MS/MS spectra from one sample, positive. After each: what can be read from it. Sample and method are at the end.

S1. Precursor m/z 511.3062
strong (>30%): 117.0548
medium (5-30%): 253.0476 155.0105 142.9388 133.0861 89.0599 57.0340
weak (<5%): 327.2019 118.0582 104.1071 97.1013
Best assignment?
Small ions: 133.0861 C6H13O3+, 117.0548 C5H9O3+, 89.0599 C4H9O2+, 57.0340 C3H5O+. Often a marker: 89.0599 (polyethylene glycol unit); isomers are possible. Elutes at 5.9 min.

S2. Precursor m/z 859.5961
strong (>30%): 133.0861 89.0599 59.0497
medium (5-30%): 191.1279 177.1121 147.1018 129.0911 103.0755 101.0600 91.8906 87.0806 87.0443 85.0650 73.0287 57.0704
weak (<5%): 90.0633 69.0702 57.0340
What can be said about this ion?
Small ions: 147.1018 C7H15O3+, 133.0861 C6H13O3+, 129.0911 C7H13O2+, 103.0755 C5H11O2+, 101.0600 C5H9O2+, 89.0599 C4H9O2+, 87.0806 C5H11O+, 87.0443 C4H7O2+, 85.0650 C5H9O+, 73.0287 C3H5O2+, 59.0497 C3H7O+, 57.0704 C4H9+. Often a marker: 133.0861 (polyethylene glycol unit), 89.0599 (polyethylene glycol unit); isomers are possible. Elutes at 8.1 min.

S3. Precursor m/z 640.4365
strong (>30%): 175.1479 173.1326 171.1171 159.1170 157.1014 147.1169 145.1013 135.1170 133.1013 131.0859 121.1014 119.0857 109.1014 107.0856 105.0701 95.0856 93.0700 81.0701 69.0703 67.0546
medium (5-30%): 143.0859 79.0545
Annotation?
Ion formula probably C42H58NO4+. Elutes at 7.2 min.
Peak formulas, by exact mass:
- 67.0546 = C5H7+
- 69.0703 = C5H9+
- 79.0545 = C6H7+
- 81.0701 = C6H9+
- 93.0700 = C7H9+
- 95.0856 = C7H11+
- 105.0701 = C8H9+
- 107.0856 = C8H11+
- 109.1014 = C8H13+
- 119.0857 = C9H11+
- 131.0859 = C10H11+
- 133.1013 = C10H13+
- 135.1170 = C10H15+
- 143.0859 = C11H11+
- 145.1013 = C11H13+
- 147.1169 = C11H15+
- 157.1014 = C12H13+
- 159.1170 = C12H15+
- 171.1171 = C13H15+
- 173.1326 = C13H17+
- 175.1479 = C13H19+

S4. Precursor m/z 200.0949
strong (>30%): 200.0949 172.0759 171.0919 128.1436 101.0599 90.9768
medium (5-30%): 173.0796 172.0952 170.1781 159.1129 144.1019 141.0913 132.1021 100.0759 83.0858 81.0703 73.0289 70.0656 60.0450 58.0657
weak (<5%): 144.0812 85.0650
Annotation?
Small ions: 171.0919 C11H11N2+, 144.0812 C10H10N+, 83.0858 C6H11+, 81.0703 C6H9+, 70.0656 C4H8N+, 58.0657 C3H8N+. Elutes at 8.2 min.

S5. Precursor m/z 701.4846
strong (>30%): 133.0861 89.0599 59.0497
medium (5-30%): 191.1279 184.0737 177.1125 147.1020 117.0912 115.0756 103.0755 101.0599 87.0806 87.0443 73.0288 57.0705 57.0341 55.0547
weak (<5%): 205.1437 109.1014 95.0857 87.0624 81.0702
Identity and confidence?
Ion formula probably C38H69O11+. Elutes at 7.0 min.
Peak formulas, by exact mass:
- 55.0547 = C4H7+
- 57.0341 = C3H5O+
- 57.0705 = C4H9+
- 59.0497 = C3H7O+
- 73.0288 = C3H5O2+
- 81.0702 = C6H9+
- 87.0443 = C4H7O2+
- 87.0806 = C5H11O+
- 95.0857 = C7H11+
- 101.0599 = C5H9O2+
- 103.0755 = C5H11O2+
- 109.1014 = C8H13+
- 115.0756 = C6H11O2+
- 117.0912 = C6H13O2+
- 147.1020 = C7H15O3+
- 191.1279 = C9H19O4+
- 205.1437 = C10H21O4+

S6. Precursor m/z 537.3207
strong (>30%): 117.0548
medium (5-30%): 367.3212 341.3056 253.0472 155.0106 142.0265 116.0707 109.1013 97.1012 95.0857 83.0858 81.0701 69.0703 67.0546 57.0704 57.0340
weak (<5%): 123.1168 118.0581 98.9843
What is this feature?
Ion formula probably C26H50O9P+. Another ion of the same compound would help confirm this. Elutes at 6.1 min.
Peak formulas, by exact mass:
- 57.0340 = C3H5O+
- 57.0704 = C4H9+
- 67.0546 = C5H7+
- 69.0703 = C5H9+
- 81.0701 = C6H9+
- 83.0858 = C6H11+
- 95.0857 = C7H11+
- 97.1012 = C7H13+
- 98.9843 = H4O4P+
- 109.1013 = C8H13+
- 117.0548 = C5H9O3+
- 123.1168 = C9H15+
- 142.0265 = C6H6O4+•
- 155.0106 = C3H8O5P+
- 253.0472 = C8H14O7P+
- 341.3056 = C21H41O3+
- 367.3212 = C23H43O3+

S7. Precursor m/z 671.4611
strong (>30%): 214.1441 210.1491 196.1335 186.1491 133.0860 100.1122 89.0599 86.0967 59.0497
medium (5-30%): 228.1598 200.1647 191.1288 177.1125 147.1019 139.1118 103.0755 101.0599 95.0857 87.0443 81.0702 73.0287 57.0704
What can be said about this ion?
Small ions: 147.1019 C7H15O3+, 139.1118 C9H15O+, 133.0860 C6H13O3+, 103.0755 C5H11O2+, 101.0599 C5H9O2+, 100.1122 C6H14N+, 95.0857 C7H11+, 89.0599 C4H9O2+, 87.0443 C4H7O2+, 86.0967 C5H12N+, 81.0702 C6H9+, 73.0287 C3H5O2+, 59.0497 C3H7O+, 57.0704 C4H9+. Often a marker: 133.0860 (polyethylene glycol unit), 89.0599 (polyethylene glycol unit), 86.0967 (leucine or isoleucine immonium); isomers are possible. Candidate ion formulas, none certain: C32H68N2O10P+ (score 0.19, explains 97%); C34H63N4O9+ (score 0.13, explains 100%). Elutes at 6.1 min.

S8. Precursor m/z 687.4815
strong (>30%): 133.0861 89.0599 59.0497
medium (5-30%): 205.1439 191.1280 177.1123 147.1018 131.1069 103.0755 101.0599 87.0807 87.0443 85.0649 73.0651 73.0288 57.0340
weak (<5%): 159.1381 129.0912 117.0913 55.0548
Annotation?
Small ions: 147.1018 C7H15O3+, 133.0861 C6H13O3+, 131.1069 C7H15O2+, 103.0755 C5H11O2+, 101.0599 C5H9O2+, 89.0599 C4H9O2+, 87.0807 C5H11O+, 87.0443 C4H7O2+, 85.0649 C5H9O+, 73.0651 C4H9O+, 73.0288 C3H5O2+, 59.0497 C3H7O+, 57.0340 C3H5O+. Often a marker: 133.0861 (polyethylene glycol unit), 89.0599 (polyethylene glycol unit); isomers are possible. Candidate ion formulas, none certain: C39H68NaO8+ (score 0.25, explains 100%). Elutes at 8.2 min.

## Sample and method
Species: Mus musculus
MS platform: Q Exactive
This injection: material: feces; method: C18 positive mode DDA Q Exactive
Project: Maternal Infant Mouse Antibiotics
Repository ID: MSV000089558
